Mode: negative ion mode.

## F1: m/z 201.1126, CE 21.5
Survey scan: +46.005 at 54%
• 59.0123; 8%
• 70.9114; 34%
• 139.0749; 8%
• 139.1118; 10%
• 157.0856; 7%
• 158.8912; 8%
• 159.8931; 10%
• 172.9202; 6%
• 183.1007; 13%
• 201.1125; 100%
Tentative composition C10H17O4-. RT = 14.6 min

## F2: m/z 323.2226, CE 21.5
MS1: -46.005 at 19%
• 219.1689; 9%
• 254.1320; 5%
• 305.2120; 100% "C19H29O3- (H2O lost)"
• 323.2222; 53% "precursor"
Tentative composition C19H31O4-. RT = 14.6 min

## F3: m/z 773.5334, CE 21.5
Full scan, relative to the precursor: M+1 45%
• 85.9458; 2%
• 85.9503; 6%
• 138.1514; 3%
• 167.1121; 3%
• 269.2482; 11% "C17H33O2-"
• 281.2485; 42% "C18H33O2-"
• 293.2482; 28% "C19H33O2-"
• 419.3848; 3%
• 618.0082; 4%
• 773.5336; 100% "precursor"
Tentative composition C42H78O10P-. RT = 14.6 min

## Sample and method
Organism or sample type: Solanum lycopersicum
MS platform: Thermo Q Exactive Plus Orbitrap
Method: C30 reversed phase, negative mode
Strain: Moneymaker
Extract: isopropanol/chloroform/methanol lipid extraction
Treatment: control (no waterlogging)
Material: roots
Sample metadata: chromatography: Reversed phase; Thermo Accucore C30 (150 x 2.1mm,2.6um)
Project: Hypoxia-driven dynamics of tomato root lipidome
